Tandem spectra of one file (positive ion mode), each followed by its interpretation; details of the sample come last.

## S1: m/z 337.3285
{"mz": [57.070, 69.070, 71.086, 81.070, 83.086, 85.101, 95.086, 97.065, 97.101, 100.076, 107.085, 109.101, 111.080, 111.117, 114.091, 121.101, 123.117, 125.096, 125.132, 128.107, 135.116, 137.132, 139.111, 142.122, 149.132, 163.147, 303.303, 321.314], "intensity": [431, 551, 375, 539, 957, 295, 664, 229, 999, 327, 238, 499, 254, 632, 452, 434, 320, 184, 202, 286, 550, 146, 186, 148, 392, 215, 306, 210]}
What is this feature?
Best ion formula, uncertain: C22H42NO+. What was isolated is the M+1 isotope of that ion. (p = 0.84). Eluted at 6.3 min.

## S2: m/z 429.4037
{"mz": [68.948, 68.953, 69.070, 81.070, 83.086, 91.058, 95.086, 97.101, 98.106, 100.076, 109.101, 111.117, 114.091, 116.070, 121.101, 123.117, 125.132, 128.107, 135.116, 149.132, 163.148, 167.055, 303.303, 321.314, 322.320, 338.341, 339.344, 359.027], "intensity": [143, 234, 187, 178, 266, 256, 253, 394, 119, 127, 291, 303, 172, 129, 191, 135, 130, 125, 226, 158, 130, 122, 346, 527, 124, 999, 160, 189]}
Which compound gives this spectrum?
Best ion formula, uncertain: C25H53N2O3+. This scan alone may not settle the call. (p = 0.73). Eluted at 6.4 min.
Peaks:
338.341: C22H44NO+ (C3H9NO2 lost)
321.314: C22H41O+ (C3H12N2O2 lost)
163.148: C12H19+
149.132: C11H17+
135.116: C10H15+
128.107: C7H14NO+
125.132: C9H17+
116.070: C5H10NO2+
114.091: C6H12NO+
111.117: C8H15+
109.101: C8H13+
100.076: C5H10NO+
97.101: C7H13+
95.086: C7H11+
83.086: C6H11+
81.070: C6H9+
69.070: C5H9+

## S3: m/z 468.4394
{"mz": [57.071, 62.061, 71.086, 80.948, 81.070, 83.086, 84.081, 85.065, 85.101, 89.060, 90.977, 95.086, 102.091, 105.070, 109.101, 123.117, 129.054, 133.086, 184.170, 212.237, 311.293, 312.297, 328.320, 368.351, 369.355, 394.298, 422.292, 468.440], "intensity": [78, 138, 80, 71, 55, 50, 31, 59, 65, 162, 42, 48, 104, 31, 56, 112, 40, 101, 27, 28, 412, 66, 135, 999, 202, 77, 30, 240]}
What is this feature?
Tentatively CCCCCCCCCCCCCCCCCC(=O)OCCN1C(C)(C)CC(O)CC1(C)C or a related isomer (C29H57NO3, [M+H]+). (p = 0.69). Eluted at 6.4 min.
Possible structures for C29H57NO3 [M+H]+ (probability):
CCCCCCCCCCCCCCCCCC(=O)OCCN1C(C)(C)CC(O)CC1(C)C (0.69)
not listed (0.31)
Peaks:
468.440: precursor
368.351: C23H46NO2+ (C6H12O lost)
328.320: C20H42NO2+ (C9H16O lost)
311.293: C20H39O2+ (C9H19NO lost)
109.101: C8H13+
102.091: C5H12NO+
95.086: C7H11+
85.101: C6H13+
85.065: C5H9O+
83.086: C6H11+
81.070: C6H9+
71.086: C5H11+
62.061: C2H8NO+
57.071: C4H9+

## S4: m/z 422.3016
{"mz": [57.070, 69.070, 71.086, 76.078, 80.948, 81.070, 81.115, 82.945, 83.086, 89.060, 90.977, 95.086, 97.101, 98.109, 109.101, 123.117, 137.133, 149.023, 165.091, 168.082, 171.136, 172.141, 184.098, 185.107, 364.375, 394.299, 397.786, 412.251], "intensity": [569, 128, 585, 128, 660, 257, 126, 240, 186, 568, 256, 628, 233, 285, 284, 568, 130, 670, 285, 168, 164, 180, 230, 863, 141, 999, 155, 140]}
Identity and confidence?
Composition C23H45KNO3+; not identified further. Another ion of the same compound would help confirm this. Eluted at 6.2 min.

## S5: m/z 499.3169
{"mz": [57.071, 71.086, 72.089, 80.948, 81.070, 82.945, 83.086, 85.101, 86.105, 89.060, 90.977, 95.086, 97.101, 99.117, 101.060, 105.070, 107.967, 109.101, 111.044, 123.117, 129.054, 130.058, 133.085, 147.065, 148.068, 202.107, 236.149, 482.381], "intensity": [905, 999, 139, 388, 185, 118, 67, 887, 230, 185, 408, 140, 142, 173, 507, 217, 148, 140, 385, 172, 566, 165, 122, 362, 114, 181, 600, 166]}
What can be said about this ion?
Best ion formula, uncertain: C29H48KO4+. (p = 0.70). Eluted at 6.4 min.
Peaks:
147.065: C6H11O4+
129.054: C6H9O3+
111.044: C6H7O2+
109.101: C8H13+
105.070: C8H9+
101.060: C5H9O2+
99.117: C7H15+
97.101: C7H13+
95.086: C7H11+
85.101: C6H13+
83.086: C6H11+
81.070: C6H9+
71.086: C5H11+
57.071: C4H9+

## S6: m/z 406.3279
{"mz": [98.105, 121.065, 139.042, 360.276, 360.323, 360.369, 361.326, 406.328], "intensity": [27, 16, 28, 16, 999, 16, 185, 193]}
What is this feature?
Composition C23H45NNaO3+; not identified further. This scan alone may not settle the call. (p = 0.90). Eluted at 6.3 min.
Possible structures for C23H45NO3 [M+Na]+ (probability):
Serinolamide A, CCCCCCCCCCCCCC=CCCC(=O)N(C)C(CO)COC (0.21)
11-(dodecanoylamino)undecanoic acid, CCCCCCCCCCCC(=O)NCCCCCCCCCCC(=O)O (0.03)
not listed (0.76)
Peaks:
406.328: precursor
360.323: C22H43NNaO+ (CH2O2 lost)

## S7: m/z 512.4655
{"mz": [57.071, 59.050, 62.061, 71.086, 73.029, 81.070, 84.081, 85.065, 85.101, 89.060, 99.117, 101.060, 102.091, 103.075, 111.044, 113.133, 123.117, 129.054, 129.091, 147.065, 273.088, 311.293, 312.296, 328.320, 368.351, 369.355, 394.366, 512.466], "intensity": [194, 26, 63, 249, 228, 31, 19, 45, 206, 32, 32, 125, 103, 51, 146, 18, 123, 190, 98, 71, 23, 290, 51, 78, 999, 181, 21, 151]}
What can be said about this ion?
Composition C31H62NO4+; not identified further. Class: Fatty Acyls. This scan alone may not settle the call. (p = 0.95). Eluted at 6.2 min.
Peaks:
512.466: precursor
368.351: C23H46NO2+ (C8H16O2 lost)
311.293: C20H39O2+
147.065: C6H11O4+
129.091: C7H13O2+
129.054: C6H9O3+
111.044: C6H7O2+
103.075: C5H11O2+
102.091: C5H12NO+
101.060: C5H9O2+
85.101: C6H13+
85.065: C5H9O+
73.029: C3H5O2+
71.086: C5H11+
62.061: C2H8NO+
57.071: C4H9+

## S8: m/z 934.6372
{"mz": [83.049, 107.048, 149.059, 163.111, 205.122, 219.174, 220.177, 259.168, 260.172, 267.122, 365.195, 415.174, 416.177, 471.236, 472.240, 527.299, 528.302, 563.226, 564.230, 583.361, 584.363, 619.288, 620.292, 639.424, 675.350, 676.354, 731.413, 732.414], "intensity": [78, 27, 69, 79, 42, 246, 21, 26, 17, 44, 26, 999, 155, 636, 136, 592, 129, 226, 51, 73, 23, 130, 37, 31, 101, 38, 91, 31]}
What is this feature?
[M+NH4]+ of C56H84O10, probably CC(C)(C)c1cc(CCC(=O)OCC(CO)(COC(=O)CCc2cc(C(C)(C)C)c(O)c(C(C)(C)C)c2)COC(=O)CCc2cc(C(C)(C)C)c(O)c(C(C)(C)C)c2)cc(C(C)(C)C)c1O. (p = 0.74). Eluted at 6.4 min.
Possible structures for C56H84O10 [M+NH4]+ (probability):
CC(C)(C)c1cc(CCC(=O)OCC(CO)(COC(=O)CCc2cc(C(C)(C)C)c(O)c(C(C)(C)C)c2)COC(=O)CCc2cc(C(C)(C)C)c(O)c(C(C)(C)C)c2)cc(C(C)(C)C)c1O (0.74)
not listed (0.26)
Peaks:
583.361: C35H51O7+
527.299: C31H43O7+
471.236: C27H35O7+
415.174: C23H27O7+
267.122: C14H19O5+
219.174: C15H23O+ (*Cc1cc(C(C)(C)C)c(O)c(C(C)(C)C)c1)
205.122: C13H17O2+
163.111: C11H15O+
149.059: C9H9O2+
83.049: C5H7O+

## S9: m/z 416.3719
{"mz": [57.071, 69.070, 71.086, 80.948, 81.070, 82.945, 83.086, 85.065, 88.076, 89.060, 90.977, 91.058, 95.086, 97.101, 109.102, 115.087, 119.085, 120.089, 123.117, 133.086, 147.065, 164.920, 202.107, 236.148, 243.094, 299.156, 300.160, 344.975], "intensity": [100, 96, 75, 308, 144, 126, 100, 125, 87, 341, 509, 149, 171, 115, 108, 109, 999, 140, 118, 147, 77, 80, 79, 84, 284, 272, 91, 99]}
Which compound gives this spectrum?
Best ion formula, uncertain: C24H50NO4+. (p = 0.71). Eluted at 6.3 min.
Peaks:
147.065: C6H11O4+
119.085: C9H11+
109.102: C8H13+
97.101: C7H13+
95.086: C7H11+
88.076: C4H10NO+
85.065: C5H9O+
83.086: C6H11+
81.070: C6H9+
71.086: C5H11+
69.070: C5H9+
57.071: C4H9+

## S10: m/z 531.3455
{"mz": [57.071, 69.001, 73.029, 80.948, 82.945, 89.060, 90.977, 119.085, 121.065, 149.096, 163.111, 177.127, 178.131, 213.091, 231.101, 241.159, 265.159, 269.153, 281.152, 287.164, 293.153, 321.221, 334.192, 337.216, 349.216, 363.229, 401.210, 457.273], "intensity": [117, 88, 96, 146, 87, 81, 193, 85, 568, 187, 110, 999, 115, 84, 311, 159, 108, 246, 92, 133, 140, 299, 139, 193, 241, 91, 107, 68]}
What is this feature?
Formula candidates: C35H47O4+ (score 0.54, explains 76%); C27H51N2O6S+ (score 0.12, explains 80%). Under C35H47O4+: main product ions: 457.273 C31H37O3+, 401.210 C27H29O3+, 349.216 C24H29O2+, 337.216 C23H29O2+, 321.221 C23H29O+, 293.153 C20H21O2+, 287.164 C18H23O3+, 269.153 C18H21O2+, 265.159 C19H21O+, 241.159 C17H21O+, 231.101 C14H15O3+, 213.091 C14H13O2+, 177.127 C12H17O+, 163.111 C11H15O+, 149.096 C10H13O+, 121.065 C8H9O+, 119.085 C9H11+, 73.029 C3H5O2+, 57.071 C4H9+. Eluted at 6.3 min.

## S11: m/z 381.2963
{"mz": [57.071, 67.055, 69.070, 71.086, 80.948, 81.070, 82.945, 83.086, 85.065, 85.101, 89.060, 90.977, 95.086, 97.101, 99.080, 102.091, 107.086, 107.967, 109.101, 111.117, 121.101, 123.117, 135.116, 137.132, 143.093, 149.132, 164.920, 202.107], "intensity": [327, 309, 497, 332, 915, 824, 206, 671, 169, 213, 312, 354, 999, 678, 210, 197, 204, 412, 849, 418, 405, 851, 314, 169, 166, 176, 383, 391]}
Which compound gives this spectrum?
Best ion formula, uncertain: C21H42NaO4+. (p = 0.87). Eluted at 6.3 min.
Peaks:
149.132: C11H17+
137.132: C10H17+
135.116: C10H15+
111.117: C8H15+
109.101: C8H13+
107.086: C8H11+
99.080: C6H11O+
97.101: C7H13+
95.086: C7H11+
85.101: C6H13+
85.065: C5H9O+
83.086: C6H11+
81.070: C6H9+
71.086: C5H11+
69.070: C5H9+
67.055: C5H7+
57.071: C4H9+

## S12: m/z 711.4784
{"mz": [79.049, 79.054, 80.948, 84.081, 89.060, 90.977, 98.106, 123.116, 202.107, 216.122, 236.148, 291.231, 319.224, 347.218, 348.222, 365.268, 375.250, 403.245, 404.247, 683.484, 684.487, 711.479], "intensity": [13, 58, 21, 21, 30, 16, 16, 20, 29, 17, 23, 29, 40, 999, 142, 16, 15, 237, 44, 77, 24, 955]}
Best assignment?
Best ion formula, uncertain: C41H68NaO8+. (p = 0.66). Eluted at 6.4 min.
Peaks:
711.479: precursor
683.484: C40H68NaO7+ (CO lost)
403.245: C22H36NaO5+
347.218: C19H32NaO4+
319.224: C18H32NaO3+
79.054: C6H7+

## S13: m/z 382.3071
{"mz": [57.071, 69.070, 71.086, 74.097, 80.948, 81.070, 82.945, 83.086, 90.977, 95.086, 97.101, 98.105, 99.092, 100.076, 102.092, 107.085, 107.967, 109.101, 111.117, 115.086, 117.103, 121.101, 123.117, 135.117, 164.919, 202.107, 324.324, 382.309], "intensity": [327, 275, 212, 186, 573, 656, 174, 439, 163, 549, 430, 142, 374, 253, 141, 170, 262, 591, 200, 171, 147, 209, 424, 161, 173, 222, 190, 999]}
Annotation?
Likely formula C24H41NO ([M+Na]+, ion C24H41NNaO+). Class: Fatty Acyls. Another ion of the same compound would help confirm this. (p = 0.90). Eluted at 6.3 min.
Peaks:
382.309: precursor
135.117: C10H15+
111.117: C8H15+
109.101: C8H13+
107.085: C8H11+
102.092: C5H12NO+
100.076: C5H10NO+
97.101: C7H13+
95.086: C7H11+
83.086: C6H11+
81.070: C6H9+
74.097: C4H12N+
71.086: C5H11+
69.070: C5H9+
57.071: C4H9+

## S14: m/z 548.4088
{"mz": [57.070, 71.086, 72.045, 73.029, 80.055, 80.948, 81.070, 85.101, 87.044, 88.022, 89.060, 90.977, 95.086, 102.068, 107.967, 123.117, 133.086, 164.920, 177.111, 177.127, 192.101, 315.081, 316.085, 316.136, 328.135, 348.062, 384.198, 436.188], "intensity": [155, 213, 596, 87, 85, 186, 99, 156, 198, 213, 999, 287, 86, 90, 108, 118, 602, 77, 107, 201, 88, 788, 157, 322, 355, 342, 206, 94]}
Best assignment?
Small ions: 133.086 C6H13O3+, 95.086 C7H11+, 89.060 C4H9O2+, 87.044 C4H7O2+, 85.101 C6H13+, 81.070 C6H9+, 73.029 C3H5O2+, 72.045 C3H6NO+, 71.086 C5H11+. Commonly read as 133.086 (polyethylene glycol unit), 89.060 (polyethylene glycol unit), though other structures fit. Eluted at 6.2 min.

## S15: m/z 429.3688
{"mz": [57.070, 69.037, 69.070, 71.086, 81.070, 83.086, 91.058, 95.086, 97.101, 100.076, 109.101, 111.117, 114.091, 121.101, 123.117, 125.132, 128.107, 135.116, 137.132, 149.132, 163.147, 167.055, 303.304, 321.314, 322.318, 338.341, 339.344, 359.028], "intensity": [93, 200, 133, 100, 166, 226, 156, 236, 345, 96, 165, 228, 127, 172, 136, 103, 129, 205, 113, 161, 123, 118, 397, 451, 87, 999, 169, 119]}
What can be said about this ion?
Small ions: 149.132 C11H17+, 137.132 C10H17+, 135.116 C10H15+, 128.107 C7H14NO+, 125.132 C9H17+, 114.091 C6H12NO+, 111.117 C8H15+, 109.101 C8H13+, 100.076 C5H10NO+, 97.101 C7H13+, 95.086 C7H11+, 83.086 C6H11+, 81.070 C6H9+. Eluted at 6.2 min.

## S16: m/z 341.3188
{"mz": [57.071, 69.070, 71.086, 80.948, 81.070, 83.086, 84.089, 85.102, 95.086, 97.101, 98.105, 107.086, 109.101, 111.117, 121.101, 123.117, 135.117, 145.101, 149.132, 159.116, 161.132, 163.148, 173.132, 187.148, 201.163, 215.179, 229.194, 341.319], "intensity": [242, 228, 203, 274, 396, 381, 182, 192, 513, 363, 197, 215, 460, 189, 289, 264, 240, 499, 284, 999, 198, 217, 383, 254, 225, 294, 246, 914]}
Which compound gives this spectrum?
Best ion formula, uncertain: C25H41+. (p = 0.76). Eluted at 6.4 min.
Possible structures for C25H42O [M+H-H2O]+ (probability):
Nymphayol, CCCCC(C)C1CCC2C3CC=C4CC(O)CCC4(C)C3CCC12C (0.37)
CC(C)CCC(C)C1CCC2C3CC=C4CC(O)CCC4C3CCC12C (0.08)
CC(C)CC(C)C1CCC2C3CC=C4CC(O)CCC4(C)C3CCC12C (0.06)
not listed (0.49)
Peaks:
341.319: precursor
229.194: C17H25+ (C8H16 lost)
215.179: C16H23+ (C9H18 lost)
201.163: C15H21+ (C10H20 lost)
187.148: C14H19+ (C11H22 lost)
173.132: C13H17+ (C12H24 lost)
163.148: C12H19+ (C13H22 lost)
161.132: C12H17+ (C13H24 lost)
159.116: C12H15+ (C13H26 lost)
149.132: C11H17+ (C14H24 lost)
145.101: C11H13+ (C14H28 lost)
135.117: C10H15+
111.117: C8H15+
109.101: C8H13+
107.086: C8H11+
97.101: C7H13+
95.086: C7H11+
85.102: C6H13+
83.086: C6H11+
81.070: C6H9+
71.086: C5H11+
69.070: C5H9+
57.071: C4H9+

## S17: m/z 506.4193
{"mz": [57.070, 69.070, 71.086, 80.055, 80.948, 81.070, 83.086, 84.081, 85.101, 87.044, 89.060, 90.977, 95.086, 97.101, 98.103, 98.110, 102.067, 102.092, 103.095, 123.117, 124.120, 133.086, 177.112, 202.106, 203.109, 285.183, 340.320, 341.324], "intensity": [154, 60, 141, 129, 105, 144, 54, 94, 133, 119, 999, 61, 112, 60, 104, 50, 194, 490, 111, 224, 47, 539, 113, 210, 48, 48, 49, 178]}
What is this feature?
Small ions: 133.086 C6H13O3+, 102.092 C5H12NO+, 97.101 C7H13+, 95.086 C7H11+, 89.060 C4H9O2+, 87.044 C4H7O2+, 85.101 C6H13+, 84.081 C5H10N+, 83.086 C6H11+, 81.070 C6H9+, 71.086 C5H11+, 69.070 C5H9+. Commonly read as 133.086 (polyethylene glycol unit), 89.060 (polyethylene glycol unit), though other structures fit. Eluted at 6.3 min.

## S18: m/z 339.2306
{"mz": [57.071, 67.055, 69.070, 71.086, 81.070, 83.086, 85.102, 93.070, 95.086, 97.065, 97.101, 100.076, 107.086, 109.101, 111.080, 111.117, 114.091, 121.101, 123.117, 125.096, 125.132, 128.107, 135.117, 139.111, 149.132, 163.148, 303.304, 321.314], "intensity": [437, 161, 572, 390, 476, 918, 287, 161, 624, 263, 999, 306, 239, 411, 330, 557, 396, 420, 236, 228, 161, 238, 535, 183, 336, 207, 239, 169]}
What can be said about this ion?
Small ions: 163.148 C12H19+, 149.132 C11H17+, 139.111 C9H15O+, 135.117 C10H15+, 128.107 C7H14NO+, 125.132 C9H17+, 125.096 C8H13O+, 114.091 C6H12NO+, 111.117 C8H15+, 111.080 C7H11O+, 109.101 C8H13+, 107.086 C8H11+, 100.076 C5H10NO+, 97.101 C7H13+, 97.065 C6H9O+, 95.086 C7H11+, 93.070 C7H9+, 85.102 C6H13+, 83.086 C6H11+, 81.070 C6H9+, 71.086 C5H11+, 69.070 C5H9+, 67.055 C5H7+. Eluted at 6.3 min.

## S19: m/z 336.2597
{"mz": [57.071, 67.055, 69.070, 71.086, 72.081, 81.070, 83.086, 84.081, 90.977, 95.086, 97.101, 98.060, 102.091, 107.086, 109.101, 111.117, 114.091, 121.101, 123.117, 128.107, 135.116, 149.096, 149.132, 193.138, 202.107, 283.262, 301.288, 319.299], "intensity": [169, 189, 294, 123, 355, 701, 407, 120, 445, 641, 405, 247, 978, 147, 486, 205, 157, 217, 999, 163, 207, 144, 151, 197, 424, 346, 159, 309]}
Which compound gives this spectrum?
Small ions: 135.116 C10H15+, 128.107 C7H14NO+, 114.091 C6H12NO+, 111.117 C8H15+, 109.101 C8H13+, 107.086 C8H11+, 102.091 C5H12NO+, 98.060 C5H8NO+, 97.101 C7H13+, 95.086 C7H11+, 84.081 C5H10N+, 83.086 C6H11+, 81.070 C6H9+, 72.081 C4H10N+, 71.086 C5H11+, 69.070 C5H9+, 67.055 C5H7+. Eluted at 6.3 min.

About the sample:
Mass spectrometer: Q Exactive Plus
Run type: pooled QC
Project: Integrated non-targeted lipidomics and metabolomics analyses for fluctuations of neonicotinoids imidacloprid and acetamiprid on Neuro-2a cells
